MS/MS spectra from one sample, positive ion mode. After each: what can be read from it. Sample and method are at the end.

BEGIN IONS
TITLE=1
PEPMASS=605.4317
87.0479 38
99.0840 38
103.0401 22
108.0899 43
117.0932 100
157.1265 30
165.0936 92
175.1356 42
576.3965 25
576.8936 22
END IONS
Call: Low-mass fragments fit 117.0932 C6H13O2+. tR 467 s.

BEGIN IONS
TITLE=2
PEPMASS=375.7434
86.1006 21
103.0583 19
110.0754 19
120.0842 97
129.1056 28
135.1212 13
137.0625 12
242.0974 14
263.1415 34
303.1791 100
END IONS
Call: No confident match or formula. tR 237 s.

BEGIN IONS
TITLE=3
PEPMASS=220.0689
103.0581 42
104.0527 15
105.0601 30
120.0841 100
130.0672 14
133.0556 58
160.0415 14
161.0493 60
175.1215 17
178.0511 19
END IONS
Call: Unknown. tR 157 s.

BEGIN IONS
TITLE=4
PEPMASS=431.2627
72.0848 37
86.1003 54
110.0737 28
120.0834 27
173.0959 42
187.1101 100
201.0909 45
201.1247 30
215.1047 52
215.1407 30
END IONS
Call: Unassigned. tR 184 s.

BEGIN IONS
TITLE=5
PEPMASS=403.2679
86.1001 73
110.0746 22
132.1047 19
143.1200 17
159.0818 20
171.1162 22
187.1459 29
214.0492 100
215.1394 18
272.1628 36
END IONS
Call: Low-mass fragments fit 143.1200 C7H15N2O+. tR 188 s.

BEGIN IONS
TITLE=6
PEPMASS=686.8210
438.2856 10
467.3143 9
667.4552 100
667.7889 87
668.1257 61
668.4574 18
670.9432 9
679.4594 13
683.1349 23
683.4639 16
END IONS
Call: Unassigned. tR 665 s.

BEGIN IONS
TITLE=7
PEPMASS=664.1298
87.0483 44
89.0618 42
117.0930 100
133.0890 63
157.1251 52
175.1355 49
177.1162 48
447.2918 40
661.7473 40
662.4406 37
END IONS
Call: Low-mass fragments fit 117.0930 C6H13O2+. tR 547 s.

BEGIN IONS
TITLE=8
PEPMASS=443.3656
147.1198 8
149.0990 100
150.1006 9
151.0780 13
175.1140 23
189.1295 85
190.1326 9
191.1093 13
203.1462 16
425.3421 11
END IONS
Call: Unknown. tR 404 s.

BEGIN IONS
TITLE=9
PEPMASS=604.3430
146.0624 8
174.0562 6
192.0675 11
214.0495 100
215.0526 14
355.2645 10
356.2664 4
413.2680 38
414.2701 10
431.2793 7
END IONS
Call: Tentative formulas, best first: C33H51NO7P+ (score 0.11, explains 97%). tR 378 s.

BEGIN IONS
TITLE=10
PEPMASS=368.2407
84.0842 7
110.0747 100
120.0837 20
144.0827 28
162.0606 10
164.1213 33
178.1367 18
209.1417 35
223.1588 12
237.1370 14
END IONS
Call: Low-mass fragments fit 144.0827 C10H10N+. tR 134 s.

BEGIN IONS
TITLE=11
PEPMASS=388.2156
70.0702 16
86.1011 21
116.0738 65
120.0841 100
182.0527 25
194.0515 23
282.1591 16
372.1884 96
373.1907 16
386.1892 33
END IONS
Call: Not annotated. tR 219 s.

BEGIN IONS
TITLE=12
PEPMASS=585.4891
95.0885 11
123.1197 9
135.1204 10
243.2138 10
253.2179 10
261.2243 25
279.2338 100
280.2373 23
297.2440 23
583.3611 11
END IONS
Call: Ion formula probably C38H65O4+. Another ion of the same compound would help confirm this. Estimated probability 0.52. tR 449 s.
Peak assignments: 243.2138 C18H27+; 253.2179 C16H29O2+; 261.2243 C18H29O+; 279.2338 C18H31O2+; 297.2440 C18H33O3+

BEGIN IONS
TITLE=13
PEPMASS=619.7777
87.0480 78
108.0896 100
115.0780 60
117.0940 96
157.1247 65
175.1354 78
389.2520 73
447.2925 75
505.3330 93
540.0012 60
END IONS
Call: Low-mass fragments fit 157.1247 C9H17O2+. tR 596 s.

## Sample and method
Sample origin: Mus musculus
Mass spectrometer: impact
This injection: infection phase: post; health: healthy; material: feces; extract: 50% methanol; treatment: uninfected control; method: LC-MS C18 positive ESI, maXis Impact; time: day 64 post-infection; latitude and longitude as deposited: 32.84 N, 117.26 W
Accession: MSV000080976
